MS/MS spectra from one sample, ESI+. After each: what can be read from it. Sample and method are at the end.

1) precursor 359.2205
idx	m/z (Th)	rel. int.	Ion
1	62.0602	710
2	81.0697	349	C6H9+
3	95.0854	264	C7H11+
4	107.0854	215	C8H11+
5	109.0646	282	C7H9O+
6	109.1010	666	C8H13+
7	111.0438	295	C6H7O2+
8	119.0854	313	C9H11+
9	123.0438	220	C7H7O2+
10	145.1009	601	C11H13+
11	147.1165	264	C11H15+
12	159.1166	228	C12H15+
13	162.1273	539
14	187.1478	598	C14H19+
15	189.1634	274	C14H21+
16	272.0800	227
17	309.1840	379	C21H25O2+ (loss of CH6O2)
18	322.2733	397
19	327.1948	304	C21H27O3+ (loss of CH4O)
20	341.1734	286
21	341.2108	255	C22H29O3+ (loss of H2O)
22	359.2213	999	C22H31O4+ (precursor)
What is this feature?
Ion formula probably C22H31O4+. (p = 0.85). Retention time: 5.1 min.

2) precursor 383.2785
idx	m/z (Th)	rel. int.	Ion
1	81.0698	230	C6H9+
2	85.0647	118	C5H9O+
3	93.0698	141	C7H9+
4	95.0854	369	C7H11+
5	107.0853	203	C8H11+
6	109.1010	295	C8H13+
7	113.0959	278	C7H13O+
8	119.0854	148	C9H11+
9	121.1010	197
10	123.1166	239	C9H15+
11	133.1010	203	C10H13+
12	135.1166	173	C10H15+
13	141.0907	119	C8H13O2+
14	145.1009	112	C11H13+
15	147.1165	172	C11H15+
16	149.1322	127	C11H17+
17	159.1166	141	C12H15+
18	161.1322	112	C12H17+
19	175.1479	104	C13H19+
20	189.1635	269	C14H21+
21	207.1741	137	C14H23O+
22	243.1351	999
Which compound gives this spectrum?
Ion C22H39O5+, likely [M+H]+ of C22H38O5; structure open. (p = 0.79). Retention time: 5.1 min.

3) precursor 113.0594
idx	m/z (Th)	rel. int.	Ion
1	53.0025	14
2	67.0543	31	C5H7+ (loss of CH2O2)
3	68.0495	20
4	69.0335	635	C4H5O+ (loss of C2H4O)
5	69.0699	32	C5H9+ (loss of CO2)
6	70.0287	27
7	70.0369	15
8	70.0651	45
9	71.0489	15
10	79.0542	48
11	95.0488	16
12	95.0853	27
13	96.0076	14
14	96.0806	87
15	97.0650	18
16	113.0595	999	C6H9O2+ (precursor)
Identity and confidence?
Tentatively (Hydroxyethyl)methacrylate, C=C(C)C(=O)OCCO (C6H10O3, [M+H-H2O]+). (p = 0.67). Retention time: 5.1 min.
Chance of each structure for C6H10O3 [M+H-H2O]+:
- (Hydroxyethyl)methacrylate, C=C(C)C(=O)OCCO 0.67
- none of these 0.33

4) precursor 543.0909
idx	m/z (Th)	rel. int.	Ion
1	87.0441	23
2	175.0385	69	C10H7O3+
3	203.0336	456	C11H7O4+
4	204.0372	24
5	243.1587	53
6	245.0441	999	C13H9O5+
7	246.0475	70
8	279.0281	38
9	297.0386	106	C16H9O6+
10	298.0463	110	C16H10O6+•
11	299.0540	54	C16H11O6+
12	325.0336	245	C17H9O7+
13	338.0408	29
14	455.0752	110	C26H15O8+ (loss of C3H4O3)
15	469.0920	26
16	473.0855	48	C26H17O9+ (loss of C3H2O2)
17	483.0697	52	C27H15O9+ (loss of C2H4O2)
18	497.0858	45	C28H17O9+ (loss of CH2O2)
19	507.0686	30
20	515.0969	70	C28H19O10+ (loss of CO)
21	525.0807	60	C29H17O10+ (loss of H2O)
22	543.0916	116	C29H19O11+ (precursor)
What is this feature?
Ion C29H19O11+, likely [M+H]+ of C29H18O11; structure open. (p = 0.89). Retention time: 5.1 min.

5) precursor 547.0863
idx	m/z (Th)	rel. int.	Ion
1	198.1122	508
2	245.0443	154	C13H9O5+
3	259.0233	270	C13H7O6+
4	271.0590	160	C15H11O5+
5	279.0648	169	C17H11O4+
6	303.0648	158	C19H11O4+
7	311.0184	111
8	407.2577	111
9	441.0588	132	C25H13O8+
10	455.0731	148
11	465.0591	124
12	467.0748	405	C27H15O8+ (loss of CH4O4)
13	469.0544	200
14	483.0686	405	C27H15O9+ (loss of CH2O2 + H2O)
15	485.0827	197
16	485.1239	111
17	501.0802	165	C27H17O10+ (loss of CH2O2)
18	511.0644	292	C28H15O10+ (loss of 2 H2O)
19	529.0740	843	C28H17O11+ (loss of H2O)
20	529.2792	146
21	530.0782	140
22	547.0850	999	C28H19O12+ (precursor)
Best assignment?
Ion C28H19O12+, likely [M+H]+ of C28H18O12; structure open. (p = 0.77). Retention time: 5.1 min.

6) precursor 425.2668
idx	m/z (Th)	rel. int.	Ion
1	67.0542	128	C5H7+
2	85.0647	464	C5H9O+
3	95.0854	147	C7H11+
4	113.0595	287	C6H9O2+
5	123.0803	136	C8H11O+
6	137.0959	478	C9H13O+
7	147.0802	142	C10H11O+
8	159.0801	316	C11H11O+
9	161.0957	161	C11H13O+
10	223.1476	128	C17H19+
11	247.1477	285	C19H19+
12	265.1582	681	C19H21O+
13	265.1904	999
14	266.1936	228
15	283.1689	421	C19H23O2+
16	293.1864	273
17	295.2050	225	C21H27O+
18	311.1997	222	C21H27O2+
19	389.2468	300	C27H33O2+ (loss of 2 H2O)
20	407.2567	679	C27H35O3+ (loss of H2O)
21	408.2603	127
22	425.2665	749	C27H37O4+ (precursor)
Which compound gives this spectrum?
Ion formula C27H37O4+; adduct and structure open. (p = 1.00). Retention time: 5.0 min.

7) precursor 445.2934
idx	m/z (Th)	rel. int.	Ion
1	85.0646	209	C5H9O+
2	97.0646	186	C6H9O+
3	113.0595	201	C6H9O2+
4	221.1530	119	C14H21O2+
5	229.1583	138	C16H21O+
6	267.1738	477	C19H23O+
7	285.1843	292	C19H25O2+
8	297.2203	160	C21H29O+
9	313.2156	104	C21H29O2+
10	334.0079	223
11	359.1846	166	C21H27O5+ (loss of C6H14)
12	377.1949	159
13	390.0706	999
14	391.2617	235	C27H35O2+ (loss of 3 H2O)
15	404.2034	141
16	408.2605	184
17	409.2724	774	C27H37O3+ (loss of 2 H2O)
18	410.2760	134
19	426.2708	192
20	427.2825	557	C27H39O4+ (loss of H2O)
21	428.2863	112
22	445.2943	945	C27H41O5+ (precursor)
Which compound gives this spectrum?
Ion C27H41O5+, likely [M+H]+ of C27H40O5; structure open. (p = 0.83). Retention time: 5.0 min.

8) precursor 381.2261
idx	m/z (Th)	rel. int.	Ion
1	81.0698	500	C6H9+
2	93.0698	298	C7H9+
3	95.0854	635	C7H11+
4	107.0854	504	C8H11+
5	109.1011	574	C8H13+
6	119.0854	653	C9H11+
7	121.1010	380
8	133.1010	409	C10H13+
9	145.1010	363	C11H13+
10	147.1166	373	C11H15+
11	159.1166	317	C12H15+
12	170.0446	475
13	175.1479	292	C13H19+
14	187.1481	310	C14H19+
15	201.1635	294	C15H21+
16	203.1428	330	C14H19O+
17	221.1528	535	C14H21O2+
18	309.1850	327	C21H25O2+ (loss of H8O4)
19	327.1949	579	C21H27O3+ (loss of 3 H2O)
20	345.2047	999	C21H29O4+ (loss of 2 H2O)
21	363.2144	985
22	381.2255	327	C21H33O6+ (precursor)
Identity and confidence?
Ion C21H33O6+, likely [M+H]+ of C21H32O6; structure open. (p = 0.79). Retention time: 5.1 min.

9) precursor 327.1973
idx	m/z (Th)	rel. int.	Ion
1	69.0698	122	C5H9+
2	81.0697	286	C6H9+
3	83.0854	97	C6H11+
4	93.0697	144	C7H9+
5	95.0490	128	C6H7O+
6	95.0853	185	C7H11+
7	107.0853	244	C8H11+
8	109.1010	298	C8H13+
9	121.1009	110
10	123.0438	117	C7H7O2+
11	123.1166	99	C9H15+
12	135.1166	103	C10H15+
13	145.1009	221	C11H13+
14	149.1322	455	C11H17+
15	163.1478	160	C12H19+
16	187.1478	473	C14H19+
17	199.1479	87	C15H19+
18	219.2103	116
19	253.9979	187
20	272.0084	99
21	309.1830	182
22	327.1945	999	C21H27O3+ (precursor)
Identity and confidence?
Ion formula probably C21H27O3+. (p = 0.79). Retention time: 5.0 min.

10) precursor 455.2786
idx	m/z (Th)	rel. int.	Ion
1	81.0698	476	C6H9+
2	93.0698	315	C7H9+
3	95.0854	421	C7H11+
4	97.0647	335	C6H9O+
5	99.0803	287	C6H11O+
6	107.0854	363	C8H11+
7	109.1010	344	C8H13+
8	111.0802	322	C7H11O+
9	121.1011	365
10	123.1166	389	C9H15+
11	133.1010	300	C10H13+
12	159.1164	313	C12H15+
13	189.0906	386	C12H13O2+
14	219.1006	419	C13H15O3+
15	279.1373	322	C19H19O2+
16	281.1536	307	C19H21O2+
17	352.1898	421
18	368.2221	388
19	396.2167	642
20	414.2266	305
21	437.2690	625	C28H37O4+ (loss of H2O)
22	455.2782	999	C28H39O5+ (precursor)
Best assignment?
Ion formula C28H39O5+; adduct and structure open. (p = 0.95). Retention time: 5.1 min.

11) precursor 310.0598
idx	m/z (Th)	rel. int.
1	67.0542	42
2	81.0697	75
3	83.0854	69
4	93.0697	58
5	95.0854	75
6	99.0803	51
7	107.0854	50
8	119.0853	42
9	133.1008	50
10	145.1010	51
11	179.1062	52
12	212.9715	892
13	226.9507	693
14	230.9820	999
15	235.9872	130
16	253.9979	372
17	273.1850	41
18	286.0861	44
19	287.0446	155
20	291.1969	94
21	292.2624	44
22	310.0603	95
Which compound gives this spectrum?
Likely inorganic or metal-containing ion. (p = 0.80). Retention time: 5.1 min.

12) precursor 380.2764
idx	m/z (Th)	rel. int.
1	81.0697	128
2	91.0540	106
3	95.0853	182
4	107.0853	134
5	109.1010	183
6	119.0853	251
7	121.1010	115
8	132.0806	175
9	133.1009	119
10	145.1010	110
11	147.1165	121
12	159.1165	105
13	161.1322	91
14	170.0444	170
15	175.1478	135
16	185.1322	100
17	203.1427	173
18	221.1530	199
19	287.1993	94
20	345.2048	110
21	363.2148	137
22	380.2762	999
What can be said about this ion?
Small ions: 170.0444 C7H8NO4+, 161.1322 C12H17+, 159.1165 C12H15+, 147.1165 C11H15+, 145.1010 C11H13+, 133.1009 C10H13+, 132.0806 C9H10N+, 119.0853 C9H11+, 109.1010 C8H13+, 107.0853 C8H11+, 95.0853 C7H11+, 91.0540 C7H7+, 81.0697 C6H9+. Often a marker: 91.0540 (benzyl or tropylium); isomers are possible. Retention time: 5.1 min.

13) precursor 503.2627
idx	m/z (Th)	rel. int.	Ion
1	69.0698	276	C5H9+
2	81.0697	541	C6H9+
3	83.0853	339	C6H11+
4	93.0697	366	C7H9+
5	95.0853	999	C7H11+
6	107.0853	641	C8H11+
7	109.1010	337	C8H13+
8	119.0852	358	C9H11+
9	121.1009	623
10	123.1166	729	C9H15+
11	133.1009	415	C10H13+
12	145.1011	334	C11H13+
13	147.1166	268	C11H15+
14	149.0958	282	C10H13O+
15	161.0958	311	C11H13O+
16	163.1113	440	C11H15O+
17	181.0492	443	C9H9O4+
18	233.1894	441	C16H25O+
19	406.0808	387
20	462.1448	366
21	467.2397	550
22	485.2455	346
Best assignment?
Ion formula probably C28H39O8+. (p = 0.81). Retention time: 5.1 min.

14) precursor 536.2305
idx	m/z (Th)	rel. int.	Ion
1	105.0697	147	C8H9+
2	148.0753	179	C9H10NO+
3	161.1321	457	C12H17+
4	164.0702	265	C9H10NO2+
5	178.0318	416	C9H8NOS+
6	190.0859	999	C11H12NO2+
7	208.0964	181	C11H14NO3+
8	220.0423	142	C11H10NO2S+
9	222.0578	263	C11H12NO2S+
10	226.1061	134	C11H16NO4+
11	268.0633	503	C12H14NO4S+
12	282.1847	140	C19H24NO+
13	308.2001	529	C21H26NO+
14	310.0736	365	C14H16NO5S+
15	350.2104	298	C23H28NO2+
16	378.2052	248	C24H28NO3+
17	396.2155	186	C24H30NO4+
18	414.2263	156	C24H32NO5+
19	472.2138	392	C26H34NO5S+ (loss of CH2O2 + H2O)
20	490.2249	238	C26H36NO6S+ (loss of CH2O2)
21	518.2181	142	C27H36NO7S+ (loss of H2O)
22	536.2282	307	C27H38NO8S+ (precursor)
Identity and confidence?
Ion formula probably C27H38NO8S+. (p = 0.77). Retention time: 5.0 min.

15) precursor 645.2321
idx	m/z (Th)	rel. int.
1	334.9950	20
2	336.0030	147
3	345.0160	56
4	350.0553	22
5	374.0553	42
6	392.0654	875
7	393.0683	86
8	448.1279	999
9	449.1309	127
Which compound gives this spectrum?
Ion formula probably C33H39O13+. The selected precursor is its M+2 isotope peak. Retention time: 5.1 min.

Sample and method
Organism or sample type: Alternaria
Instrument: Q Exactive
Preparation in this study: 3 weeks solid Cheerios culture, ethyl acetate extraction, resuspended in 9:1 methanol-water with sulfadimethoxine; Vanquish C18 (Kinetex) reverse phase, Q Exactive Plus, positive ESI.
Extract: ethyl acetate
Material: fungal culture extract
Time: 3 weeks
Method: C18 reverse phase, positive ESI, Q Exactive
Data set: Chemical and Genetic Fungal Diversity
Tags: LCMS, ALTERNARIA
